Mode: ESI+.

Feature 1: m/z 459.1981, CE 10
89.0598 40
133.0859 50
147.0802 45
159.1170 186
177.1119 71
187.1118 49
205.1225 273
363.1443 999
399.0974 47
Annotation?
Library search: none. No confident formula. Small ions: 159.1170 C12H15+, 133.0859 C6H13O3+.

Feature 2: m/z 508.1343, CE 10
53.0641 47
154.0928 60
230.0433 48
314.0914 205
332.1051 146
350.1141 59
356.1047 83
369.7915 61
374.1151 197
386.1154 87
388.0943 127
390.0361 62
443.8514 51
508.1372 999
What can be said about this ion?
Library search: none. No confident formula.

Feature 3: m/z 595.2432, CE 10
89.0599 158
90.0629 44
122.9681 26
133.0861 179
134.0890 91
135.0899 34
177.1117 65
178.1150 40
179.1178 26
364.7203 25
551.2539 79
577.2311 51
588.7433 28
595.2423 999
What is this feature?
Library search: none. No confident formula. Neutral losses: CO2 to 551.2539. Small ions: 133.0861 C6H13O3+, 89.0599 C4H9O2+. Possible markers: 133.0861 (polyethylene glycol unit), 89.0599 (polyethylene glycol unit).

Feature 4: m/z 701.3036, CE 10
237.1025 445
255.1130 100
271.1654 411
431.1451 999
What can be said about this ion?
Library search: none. Tentative formulas, best first: C37H48Cl2FN4O4+ (score 0.61, explains 76%). If right, neutral C37H47Cl2FN4O4, [M+H]+. Assuming C37H48Cl2FN4O4+: assigned ions: 431.1451 C24H26Cl2FN2+, 271.1654 C13H23N2O4+, 255.1130 C15H15N2O2+, 237.1025 C15H13N2O+.

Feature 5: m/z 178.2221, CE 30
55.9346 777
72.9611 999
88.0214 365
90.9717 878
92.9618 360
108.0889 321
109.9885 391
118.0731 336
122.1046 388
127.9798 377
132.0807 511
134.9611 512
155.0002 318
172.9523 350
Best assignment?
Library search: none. No confident formula.

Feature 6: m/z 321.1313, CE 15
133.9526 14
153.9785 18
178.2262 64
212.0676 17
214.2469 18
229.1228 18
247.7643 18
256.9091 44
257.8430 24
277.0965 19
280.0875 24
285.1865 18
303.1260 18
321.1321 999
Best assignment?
Composition C12H26KO7+; not identified further. Another ion of the same compound would help confirm this.

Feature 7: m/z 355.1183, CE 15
265.1224 623 C18H17O2+ loss of C2H2O4
283.1330 999 C18H19O3+ loss of C2O3
301.1439 201
308.9003 262
309.0928 57
309.1119 208 C19H17O4+ loss of CH2O2
314.0989 70
315.0439 51
327.0272 74
327.1229 507 C19H19O5+ loss of CO
331.9164 291
337.1085 62 C20H17O5+ loss of H2O
345.1331 65
355.1187 122 C20H19O6+ precursor
Best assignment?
Ion formula probably C20H19O6+. Estimated probability 0.55.

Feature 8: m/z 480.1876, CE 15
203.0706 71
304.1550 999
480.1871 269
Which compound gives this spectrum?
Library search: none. Tentative formulas, best first: C23H30NO10+ (score 0.61, explains 56%). If right, neutral C23H26O10, [M+NH4]+. Assuming C23H30NO10+: peaks explained: 304.1550 C17H22NO4+, 203.0706 C12H11O3+. Neutral losses: C6H8O6 to 304.1550.

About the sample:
Study organism: Homo sapiens
Data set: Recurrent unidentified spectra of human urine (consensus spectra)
